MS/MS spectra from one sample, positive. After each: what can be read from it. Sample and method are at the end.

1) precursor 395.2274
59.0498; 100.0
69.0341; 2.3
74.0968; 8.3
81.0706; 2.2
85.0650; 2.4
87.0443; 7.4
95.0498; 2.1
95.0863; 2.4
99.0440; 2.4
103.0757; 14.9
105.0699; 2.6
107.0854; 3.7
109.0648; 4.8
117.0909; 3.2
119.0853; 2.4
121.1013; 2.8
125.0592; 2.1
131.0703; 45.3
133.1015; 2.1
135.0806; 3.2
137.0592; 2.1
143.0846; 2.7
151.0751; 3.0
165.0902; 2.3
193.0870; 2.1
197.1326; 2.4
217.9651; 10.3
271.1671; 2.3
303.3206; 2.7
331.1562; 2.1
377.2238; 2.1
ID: Ion C18H35O9+, likely [M+H]+ of C18H34O9; structure open. Confidence 0.76. Retention 5.7 min.
Peak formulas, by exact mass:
131.0703: C6H11O3+
109.0648: C7H9O+
103.0757: C5H11O2+
87.0443: C4H7O2+
59.0498: C3H7O+

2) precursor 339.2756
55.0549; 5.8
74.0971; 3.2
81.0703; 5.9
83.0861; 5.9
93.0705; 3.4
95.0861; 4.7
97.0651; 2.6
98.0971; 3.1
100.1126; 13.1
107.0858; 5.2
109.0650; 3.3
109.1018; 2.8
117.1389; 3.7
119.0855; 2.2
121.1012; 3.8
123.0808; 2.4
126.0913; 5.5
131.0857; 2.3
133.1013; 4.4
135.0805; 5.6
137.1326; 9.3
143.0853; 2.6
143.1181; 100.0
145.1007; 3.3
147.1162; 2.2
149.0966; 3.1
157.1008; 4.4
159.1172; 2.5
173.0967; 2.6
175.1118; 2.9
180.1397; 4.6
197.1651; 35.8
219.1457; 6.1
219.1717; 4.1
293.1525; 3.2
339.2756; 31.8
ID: Ion C18H35N4O2+, likely [M+H]+ of C18H34N4O2; structure open. This scan alone may not settle the call. Confidence 0.77. Retention 5.7 min.
Peak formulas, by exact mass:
339.2756: C18H35N4O2+ precursor
197.1651: C11H21N2O+
157.1008: C12H13+
143.1181: C7H15N2O+
137.1326: C10H17+
135.0805: C9H11O+
133.1013: C10H13+
126.0913: C7H12NO+
107.0858: C8H11+
100.1126: C6H14N+
95.0861: C7H11+
83.0861: C6H11+
81.0703: C6H9+
55.0549: C4H7+
Structure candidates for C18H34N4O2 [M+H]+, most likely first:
CC1(C)CC(N=C=O)CC(C)(CNC(=O)NCCCCCCN)C1 (in silico) (0.15)
other (0.85)

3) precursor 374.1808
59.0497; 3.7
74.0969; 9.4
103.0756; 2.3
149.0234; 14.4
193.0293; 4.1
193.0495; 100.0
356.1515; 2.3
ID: Best ion formula, uncertain: C17H28NO8+. Confidence 0.51. Retention 5.5 min.
Peak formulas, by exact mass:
193.0495: C10H9O4+
149.0234: C8H5O3+
74.0969: C4H12N+

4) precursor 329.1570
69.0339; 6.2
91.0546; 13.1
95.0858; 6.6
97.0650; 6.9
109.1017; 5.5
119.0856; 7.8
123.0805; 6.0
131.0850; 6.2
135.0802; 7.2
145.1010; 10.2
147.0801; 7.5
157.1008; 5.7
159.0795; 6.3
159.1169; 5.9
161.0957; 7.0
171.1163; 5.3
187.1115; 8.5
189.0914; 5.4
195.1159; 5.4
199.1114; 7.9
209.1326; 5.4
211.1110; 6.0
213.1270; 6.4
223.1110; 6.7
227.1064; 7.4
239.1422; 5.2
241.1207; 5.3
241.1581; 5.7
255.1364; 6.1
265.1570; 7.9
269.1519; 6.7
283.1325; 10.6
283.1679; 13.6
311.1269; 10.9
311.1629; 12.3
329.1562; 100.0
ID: Ion C14H26NaO7+, likely [M+Na]+ of C14H26O7; structure open. Another ion of the same compound would help confirm this. Confidence 0.89. Retention 5.6 min.
Peak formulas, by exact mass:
329.1562: C14H26NaO7+ precursor
189.0914: C12H13O2+
187.1115: C13H15O+
171.1163: C13H15+
161.0957: C11H13O+
159.1169: C12H15+
157.1008: C12H13+
147.0801: C10H11O+
145.1010: C11H13+
135.0802: C9H11O+
131.0850: C10H11+
123.0805: C8H11O+
119.0856: C9H11+
109.1017: C8H13+
97.0650: C6H9O+
95.0858: C7H11+
91.0546: C7H7+
69.0339: C4H5O+

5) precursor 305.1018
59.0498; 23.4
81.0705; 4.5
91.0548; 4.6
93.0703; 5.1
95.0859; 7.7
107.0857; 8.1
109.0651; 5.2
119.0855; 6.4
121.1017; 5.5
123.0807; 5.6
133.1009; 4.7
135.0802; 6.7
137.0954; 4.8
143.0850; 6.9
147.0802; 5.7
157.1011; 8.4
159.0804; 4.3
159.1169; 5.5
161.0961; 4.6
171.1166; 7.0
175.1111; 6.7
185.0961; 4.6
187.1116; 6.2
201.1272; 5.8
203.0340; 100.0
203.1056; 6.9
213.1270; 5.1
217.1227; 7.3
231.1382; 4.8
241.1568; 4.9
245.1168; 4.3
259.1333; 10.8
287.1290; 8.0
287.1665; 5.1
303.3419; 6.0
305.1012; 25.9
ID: Tentatively Oxypeucedanin, CC(C)(O)C(O)COc1c2ccoc2cc2oc(=O)ccc12 or a related isomer (C16H16O6, [M+H]+). Confidence 0.68. Retention 5.7 min.
Peak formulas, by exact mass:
305.1012: C16H17O6+ precursor
217.1227: C14H17O2+
203.0340: C11H7O4+
187.1116: C13H15O+
185.0961: C13H13O+
175.1111: C12H15O+
171.1166: C13H15+
161.0961: C11H13O+
159.1169: C12H15+
159.0804: C11H11O+
157.1011: C12H13+
147.0802: C10H11O+
143.0850: C11H11+
137.0954: C9H13O+
135.0802: C9H11O+
133.1009: C10H13+
123.0807: C8H11O+
121.1017: C9H13+
119.0855: C9H11+
109.0651: C7H9O+
107.0857: C8H11+
95.0859: C7H11+
93.0703: C7H9+
91.0548: C7H7+
81.0705: C6H9+
59.0498: C3H7O+
Structure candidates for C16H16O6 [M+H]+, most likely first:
Oxypeucedanin, CC(C)(O)C(O)COc1c2ccoc2cc2oc(=O)ccc12 (0.25)
other (0.75)

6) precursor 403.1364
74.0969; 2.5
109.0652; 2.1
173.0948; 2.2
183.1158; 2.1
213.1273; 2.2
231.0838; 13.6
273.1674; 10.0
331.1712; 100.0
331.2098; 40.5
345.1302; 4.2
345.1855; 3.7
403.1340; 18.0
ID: Best ion formula, uncertain: C19H24NaO8+. Another ion of the same compound would help confirm this. Much of the strong signal is not assigned to this ion. Retention 5.5 min.

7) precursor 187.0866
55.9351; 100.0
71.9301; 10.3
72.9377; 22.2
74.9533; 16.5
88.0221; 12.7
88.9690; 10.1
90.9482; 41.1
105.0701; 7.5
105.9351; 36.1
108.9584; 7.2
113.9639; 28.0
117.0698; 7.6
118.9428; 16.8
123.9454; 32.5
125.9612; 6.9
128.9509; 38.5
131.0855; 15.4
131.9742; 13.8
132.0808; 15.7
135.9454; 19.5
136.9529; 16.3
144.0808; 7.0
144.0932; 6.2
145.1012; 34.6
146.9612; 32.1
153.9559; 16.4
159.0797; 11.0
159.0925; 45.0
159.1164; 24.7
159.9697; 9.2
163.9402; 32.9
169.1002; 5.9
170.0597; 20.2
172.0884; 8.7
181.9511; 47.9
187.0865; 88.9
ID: Best ion formula, uncertain: C11H11N2O+. This spectrum alone may not be enough to confirm it. Much of the strong signal is not assigned to this ion. Retention 5.6 min.

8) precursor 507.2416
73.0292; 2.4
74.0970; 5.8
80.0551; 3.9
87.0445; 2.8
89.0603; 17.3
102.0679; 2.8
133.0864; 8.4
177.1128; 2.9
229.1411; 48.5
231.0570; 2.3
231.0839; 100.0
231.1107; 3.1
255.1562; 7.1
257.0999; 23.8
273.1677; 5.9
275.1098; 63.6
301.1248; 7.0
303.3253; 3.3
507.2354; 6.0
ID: Ion C21H40NaO12+, likely [M+Na]+ of C21H40O12; structure open. Another ion of the same compound would help confirm this. Confidence 0.77. Retention 5.7 min.
Peak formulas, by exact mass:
275.1098: C10H20NaO7+
273.1677: C12H26NaO5+
257.0999: C10H18NaO6+
255.1562: C12H24NaO4+
231.0839: C8H16NaO6+
229.1411: C10H22NaO4+
133.0864: C6H13O3+
89.0603: C4H9O2+

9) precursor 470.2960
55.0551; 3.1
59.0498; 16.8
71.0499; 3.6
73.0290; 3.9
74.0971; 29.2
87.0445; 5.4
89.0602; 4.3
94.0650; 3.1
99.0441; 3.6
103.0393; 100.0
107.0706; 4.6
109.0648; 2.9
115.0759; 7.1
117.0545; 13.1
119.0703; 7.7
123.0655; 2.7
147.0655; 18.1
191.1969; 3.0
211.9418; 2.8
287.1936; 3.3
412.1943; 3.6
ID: Best ion formula, uncertain: C21H44NO10+. Confidence 0.84. Retention 5.6 min.
Peak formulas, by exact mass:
147.0655: C6H11O4+
119.0703: C5H11O3+
117.0545: C5H9O3+
115.0759: C6H11O2+
107.0706: C4H11O3+
103.0393: C4H7O3+
89.0602: C4H9O2+
87.0445: C4H7O2+
59.0498: C3H7O+

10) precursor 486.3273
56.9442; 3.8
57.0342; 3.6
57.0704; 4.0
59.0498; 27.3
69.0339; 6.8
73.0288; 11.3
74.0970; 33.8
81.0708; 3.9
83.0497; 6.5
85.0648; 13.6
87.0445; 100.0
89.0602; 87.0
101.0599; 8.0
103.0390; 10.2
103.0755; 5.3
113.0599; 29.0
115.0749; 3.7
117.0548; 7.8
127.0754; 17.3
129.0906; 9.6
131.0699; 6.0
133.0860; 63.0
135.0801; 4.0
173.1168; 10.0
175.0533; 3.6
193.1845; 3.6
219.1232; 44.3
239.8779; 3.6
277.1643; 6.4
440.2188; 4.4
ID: Best ion formula, uncertain: C22H48NO10+. This spectrum alone may not be enough to confirm it. Confidence 0.70. Retention 5.5 min.
Peak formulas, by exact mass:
219.1232: C10H19O5+
173.1168: C9H17O3+
133.0860: C6H13O3+
131.0699: C6H11O3+
129.0906: C7H13O2+
127.0754: C7H11O2+
117.0548: C5H9O3+
113.0599: C6H9O2+
103.0755: C5H11O2+
103.0390: C4H7O3+
101.0599: C5H9O2+
89.0602: C4H9O2+
87.0445: C4H7O2+
85.0648: C5H9O+
83.0497: C5H7O+
73.0288: C3H5O2+
69.0339: C4H5O+
59.0498: C3H7O+
57.0704: C4H9+

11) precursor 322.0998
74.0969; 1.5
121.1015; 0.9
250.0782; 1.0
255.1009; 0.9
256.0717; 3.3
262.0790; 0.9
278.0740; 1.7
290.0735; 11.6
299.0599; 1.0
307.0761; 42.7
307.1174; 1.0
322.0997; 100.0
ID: Ion C15H14F2N3O3+, likely [M+H]+ of C15H13F2N3O3; structure open. Confidence 0.89. Retention 5.4 min.
Peak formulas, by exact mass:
322.0997: C15H14F2N3O3+ precursor
307.0761: C14H11F2N3O3+•
290.0735: C14H10F2N3O2+
256.0717: C13H10N3O3+

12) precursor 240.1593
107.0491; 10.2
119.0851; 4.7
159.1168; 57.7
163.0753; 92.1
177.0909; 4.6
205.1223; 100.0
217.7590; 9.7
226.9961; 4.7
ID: [M+NH4]+ of C13H18O3, probably 2-Hydroxyibuprofen, CC(C(=O)O)c1ccc(CC(C)(C)O)cc1. Likely class: Phenylpropanoic acids. Confidence 0.80. Retention 5.5 min.
Peak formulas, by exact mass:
205.1223: C13H17O2+
177.0909: C11H13O2+
163.0753: C10H11O2+ from *Cc1ccc(C(C)C(=O)O)cc1
159.1168: C12H15+
119.0851: C9H11+
107.0491: C7H7O+
Structure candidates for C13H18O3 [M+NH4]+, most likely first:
2-Hydroxyibuprofen, CC(C(=O)O)c1ccc(CC(C)(C)O)cc1 (0.80)
other (0.20)

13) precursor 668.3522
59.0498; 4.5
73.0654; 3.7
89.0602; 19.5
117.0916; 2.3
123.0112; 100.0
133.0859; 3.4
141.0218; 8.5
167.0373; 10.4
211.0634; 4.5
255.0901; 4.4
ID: Ion C27H58NO15S+, likely [M+NH4]+ of C27H54O15S; structure open. Confidence 0.89. Retention 5.6 min.
Peak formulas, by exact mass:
255.0901: C9H19O6S+
211.0634: C7H15O5S+
167.0373: C5H11O4S+
141.0218: C3H9O4S+
123.0112: C3H7O3S+
89.0602: C4H9O2+
59.0498: C3H7O+
Structure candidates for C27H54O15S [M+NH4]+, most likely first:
CC(C)(C)OC(=O)COCCOCCOCCOCCOCCOCCOCCOCCOCCOCCOS(C)(=O)=O (in silico) (0.16)
COS(=O)(=O)CCOCCOCCOCCOCCOCCOCCOCCOCCOCCOCC(=O)OC(C)(C)C (in silico) (0.03)
other (0.81)

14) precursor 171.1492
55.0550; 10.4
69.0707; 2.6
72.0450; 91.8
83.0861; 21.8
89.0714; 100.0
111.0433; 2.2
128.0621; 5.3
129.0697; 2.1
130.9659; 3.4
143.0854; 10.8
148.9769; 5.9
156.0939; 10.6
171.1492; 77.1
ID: Tentatively 3-Cyclohexyl-1,1-dimethylurea, CN(C)C(=O)NC1CCCCC1 (C9H18N2O, [M+H]+). Confidence 0.54. Retention 5.5 min.
Peak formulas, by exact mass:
171.1492: C9H19N2O+ precursor
89.0714: C3H9N2O+
83.0861: C6H11+
72.0450: C3H6NO+
55.0550: C4H7+
Structure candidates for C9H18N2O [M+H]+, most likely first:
3-Cyclohexyl-1,1-dimethylurea, CN(C)C(=O)NC1CCCCC1 (0.54)
other (0.46)

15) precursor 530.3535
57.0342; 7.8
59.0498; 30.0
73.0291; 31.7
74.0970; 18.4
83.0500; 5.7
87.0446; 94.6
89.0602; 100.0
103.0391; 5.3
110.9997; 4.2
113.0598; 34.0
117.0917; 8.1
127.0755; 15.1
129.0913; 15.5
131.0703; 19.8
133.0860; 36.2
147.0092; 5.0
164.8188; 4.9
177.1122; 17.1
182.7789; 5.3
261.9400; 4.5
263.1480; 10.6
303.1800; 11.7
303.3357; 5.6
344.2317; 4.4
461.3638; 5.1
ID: Ion C24H52NO11+, likely [M+NH4]+ of C24H48O11; structure open. Confidence 0.86. Retention 5.6 min.
Peak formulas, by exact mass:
177.1122: C8H17O4+
133.0860: C6H13O3+
131.0703: C6H11O3+
129.0913: C7H13O2+
127.0755: C7H11O2+
117.0917: C6H13O2+
113.0598: C6H9O2+
103.0391: C4H7O3+
89.0602: C4H9O2+
87.0446: C4H7O2+
83.0500: C5H7O+
73.0291: C3H5O2+
59.0498: C3H7O+
57.0342: C3H5O+

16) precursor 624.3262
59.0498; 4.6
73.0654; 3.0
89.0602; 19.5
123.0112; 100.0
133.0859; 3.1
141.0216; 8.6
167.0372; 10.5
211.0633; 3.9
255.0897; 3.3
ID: Ion C25H54NO14S+, likely [M+NH4]+ of C25H50O14S; structure open. Confidence 0.80. Retention 5.5 min.
Peak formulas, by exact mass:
167.0372: C5H11O4S+
141.0216: C3H9O4S+
123.0112: C3H7O3S+
89.0602: C4H9O2+
59.0498: C3H7O+
Structure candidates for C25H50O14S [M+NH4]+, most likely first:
CC(C)(C)OC(=O)COCCOCCOCCOCCOCCOCCOCCOCCOCCOS(C)(=O)=O (in silico) (0.15)
other (0.85)

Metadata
Source given for the study: environmental samples
Mass spectrometer: Q Exactive HF
Preparation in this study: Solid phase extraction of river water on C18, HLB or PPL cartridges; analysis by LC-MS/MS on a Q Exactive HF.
Sample: material: river water dissolved organic matter; extract: PPL solid phase extraction
Data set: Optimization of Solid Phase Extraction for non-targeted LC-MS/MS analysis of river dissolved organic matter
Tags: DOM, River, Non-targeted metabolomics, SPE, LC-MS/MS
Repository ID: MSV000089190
